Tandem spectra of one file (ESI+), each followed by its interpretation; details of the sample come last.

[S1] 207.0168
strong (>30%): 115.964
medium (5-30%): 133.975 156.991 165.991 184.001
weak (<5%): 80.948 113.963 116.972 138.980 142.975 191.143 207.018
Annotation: Likely inorganic or metal-containing ion. RT 500 s.

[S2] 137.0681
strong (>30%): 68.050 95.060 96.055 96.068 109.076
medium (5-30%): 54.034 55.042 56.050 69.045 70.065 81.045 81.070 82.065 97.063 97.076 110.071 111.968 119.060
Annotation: Fragments with one fitting formula: 96.055 C4H6N3+, 95.060 C5H7N2+, 68.050 C4H6N+. Formula: undetermined. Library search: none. RT 500 s.

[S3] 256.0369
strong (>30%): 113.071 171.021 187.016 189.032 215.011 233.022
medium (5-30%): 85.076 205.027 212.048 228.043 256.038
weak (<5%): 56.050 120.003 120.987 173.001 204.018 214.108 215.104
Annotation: Precursor loses CO2 to 212.048. Fragments with one fitting formula: 113.071 C5H9N2O+. Formula: undetermined. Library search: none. RT 502 s.

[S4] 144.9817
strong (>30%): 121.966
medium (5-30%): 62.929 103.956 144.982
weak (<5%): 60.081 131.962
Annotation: Likely inorganic or metal-containing ion. RT 503 s.

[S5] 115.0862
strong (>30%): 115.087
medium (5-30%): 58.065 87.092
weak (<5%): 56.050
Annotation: Precursor loses CO to 87.092. [M+H]+ of C5H10N2O; best candidate, uncertain: 1,3-Dimethyl-2-imidazolidinone, CN1CCN(C)C1=O. RT 503 s.
Structure candidates for C5H10N2O [M+H]+, most likely first: 1,3-Dimethyl-2-imidazolidinone, CN1CCN(C)C1=O, p=0.68; 1-methylpiperazin-2-one, CN1CCNCC1=O, p=0.07; other, p=0.25

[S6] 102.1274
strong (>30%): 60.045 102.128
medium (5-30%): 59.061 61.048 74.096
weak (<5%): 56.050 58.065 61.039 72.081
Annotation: Precursor loses C2H4 to 74.096. Ion formula C6H16N+; adduct and structure open. RT 507 s.

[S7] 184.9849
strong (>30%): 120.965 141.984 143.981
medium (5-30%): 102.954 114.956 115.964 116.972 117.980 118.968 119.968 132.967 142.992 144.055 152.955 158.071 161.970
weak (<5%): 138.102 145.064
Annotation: Likely inorganic or metal-containing ion. RT 507 s.

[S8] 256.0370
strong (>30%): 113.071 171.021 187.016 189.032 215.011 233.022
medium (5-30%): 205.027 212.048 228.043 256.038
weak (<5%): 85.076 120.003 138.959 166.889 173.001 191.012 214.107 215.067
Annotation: Precursor loses CO2 to 212.048. Fragments with one fitting formula: 113.071 C5H9N2O+. Formula: undetermined. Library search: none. RT 508 s.

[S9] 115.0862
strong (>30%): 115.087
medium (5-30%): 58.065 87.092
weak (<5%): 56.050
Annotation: Precursor loses CO to 87.092. Main product ions: 87.092 C4H11N2+, 58.065 C3H8N+. [M+H]+ of C5H10N2O; best candidate, uncertain: 1,3-Dimethyl-2-imidazolidinone, CN1CCN(C)C1=O. RT 509 s.
Structure candidates for C5H10N2O [M+H]+, most likely first: 1,3-Dimethyl-2-imidazolidinone, CN1CCN(C)C1=O, p=0.68; 1-methylpiperazin-2-one, CN1CCNCC1=O, p=0.07; other, p=0.25

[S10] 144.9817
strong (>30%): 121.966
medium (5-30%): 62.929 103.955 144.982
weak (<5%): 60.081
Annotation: Likely inorganic or metal-containing ion. RT 509 s.

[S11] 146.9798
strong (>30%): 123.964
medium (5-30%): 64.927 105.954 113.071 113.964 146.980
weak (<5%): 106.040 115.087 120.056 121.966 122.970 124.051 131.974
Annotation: Likely inorganic or metal-containing ion. RT 510 s.

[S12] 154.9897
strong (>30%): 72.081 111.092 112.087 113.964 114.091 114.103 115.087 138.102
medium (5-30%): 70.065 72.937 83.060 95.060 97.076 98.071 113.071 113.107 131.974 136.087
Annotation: Probably not a sample metabolite as such: iron adduct ion, FeC4H7N2O+. A better scan would help confirm this. RT 510 s.

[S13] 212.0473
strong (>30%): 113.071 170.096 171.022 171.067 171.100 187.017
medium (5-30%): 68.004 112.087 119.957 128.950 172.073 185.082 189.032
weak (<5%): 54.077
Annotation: Probably not a sample metabolite as such: iron adduct ion, FeC7H14N3O+. A better scan would help confirm this. RT 511 s.

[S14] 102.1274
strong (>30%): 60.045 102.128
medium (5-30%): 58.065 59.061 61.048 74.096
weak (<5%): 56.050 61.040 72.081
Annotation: Precursor loses C2H4 to 74.096. Ion formula C6H16N+; adduct and structure open. RT 513 s.

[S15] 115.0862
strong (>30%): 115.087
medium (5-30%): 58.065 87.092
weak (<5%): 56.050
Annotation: Precursor loses CO to 87.092. Ion C5H11N2O+, likely [M+H]+ of C5H10N2O; structure open. RT 514 s.
Structure candidates for C5H10N2O [M+H]+, most likely first: 1,3-Dimethyl-2-imidazolidinone, CN1CCN(C)C1=O, p=0.34; 1-methylpiperazin-2-one, CN1CCNCC1=O, p=0.07; other, p=0.59

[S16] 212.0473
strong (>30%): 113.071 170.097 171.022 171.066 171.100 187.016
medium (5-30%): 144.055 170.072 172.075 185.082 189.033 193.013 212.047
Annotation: Probably not a sample metabolite as such: iron adduct ion, FeC7H14N3O+. A better scan would help confirm this. RT 517 s.

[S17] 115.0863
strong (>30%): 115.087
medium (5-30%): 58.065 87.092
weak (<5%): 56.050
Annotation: Precursor loses CO to 87.092. Main product ions: 87.092 C4H11N2+, 58.065 C3H8N+. [M+H]+ of C5H10N2O; best candidate, uncertain: 1,3-Dimethyl-2-imidazolidinone, CN1CCN(C)C1=O. RT 519 s.
Structure candidates for C5H10N2O [M+H]+, most likely first: 1,3-Dimethyl-2-imidazolidinone, CN1CCN(C)C1=O, p=0.68; 1-methylpiperazin-2-one, CN1CCNCC1=O, p=0.07; other, p=0.25

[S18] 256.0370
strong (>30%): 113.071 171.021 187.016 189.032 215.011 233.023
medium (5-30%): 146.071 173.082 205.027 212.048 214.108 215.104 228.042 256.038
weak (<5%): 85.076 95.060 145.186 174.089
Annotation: Precursor loses CO2 to 212.048. Fragments with one fitting formula: 146.071 C8H8N3+, 113.071 C5H9N2O+. Formula: undetermined. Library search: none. RT 520 s.

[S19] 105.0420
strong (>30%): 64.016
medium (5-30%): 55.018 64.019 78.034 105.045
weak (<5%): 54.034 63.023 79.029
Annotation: Ion formula probably C4H6N2Na+. A better scan would help confirm this. RT 520 s.

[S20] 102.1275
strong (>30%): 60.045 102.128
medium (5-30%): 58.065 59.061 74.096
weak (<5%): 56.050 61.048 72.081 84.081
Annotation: Precursor loses C2H4 to 74.096. Ion formula C6H16N+; adduct and structure open. RT 525 s.

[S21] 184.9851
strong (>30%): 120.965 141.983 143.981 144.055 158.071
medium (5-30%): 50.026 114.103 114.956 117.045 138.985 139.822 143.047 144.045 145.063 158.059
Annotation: Likely inorganic or metal-containing ion. A better scan would help confirm this. RT 526 s.

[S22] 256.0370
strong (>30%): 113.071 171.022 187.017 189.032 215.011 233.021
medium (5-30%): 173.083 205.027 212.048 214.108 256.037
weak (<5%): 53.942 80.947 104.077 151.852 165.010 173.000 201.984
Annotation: Precursor loses CO2 to 212.048. Fragments with one fitting formula: 113.071 C5H9N2O+. Formula: undetermined. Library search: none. RT 526 s.

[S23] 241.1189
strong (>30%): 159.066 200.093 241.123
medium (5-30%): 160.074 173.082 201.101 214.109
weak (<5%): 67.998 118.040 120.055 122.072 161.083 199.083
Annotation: Ion formula probably C12H13N6+. RT 530 s.

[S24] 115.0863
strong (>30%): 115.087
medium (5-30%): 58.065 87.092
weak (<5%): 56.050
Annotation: Precursor loses CO to 87.092. Main product ions: 87.092 C4H11N2+, 58.065 C3H8N+, 56.050 C3H6N+. Ion C5H11N2O+, likely [M+H]+ of C5H10N2O; structure open. RT 530 s.
Structure candidates for C5H10N2O [M+H]+, most likely first: 1,3-Dimethyl-2-imidazolidinone, CN1CCN(C)C1=O, p=0.34; 1-methylpiperazin-2-one, CN1CCNCC1=O, p=0.07; other, p=0.59

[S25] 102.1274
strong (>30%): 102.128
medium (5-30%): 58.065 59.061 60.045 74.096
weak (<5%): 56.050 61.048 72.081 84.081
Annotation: Precursor loses C2H4 to 74.096. Fragments: 74.096 C4H12N+, 72.081 C4H10N+, 58.065 C3H8N+. Ion formula C6H16N+; adduct and structure open. RT 532 s.

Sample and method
Species: Equus quagga boehmi
Instrument: Q Exactive
Preparation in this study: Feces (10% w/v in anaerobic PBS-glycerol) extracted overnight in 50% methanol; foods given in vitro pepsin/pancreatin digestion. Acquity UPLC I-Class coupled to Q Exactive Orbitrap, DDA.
Extract: 50% methanol
Material: feces
Method: LC-MS/MS, Q Exactive, DDA
Title: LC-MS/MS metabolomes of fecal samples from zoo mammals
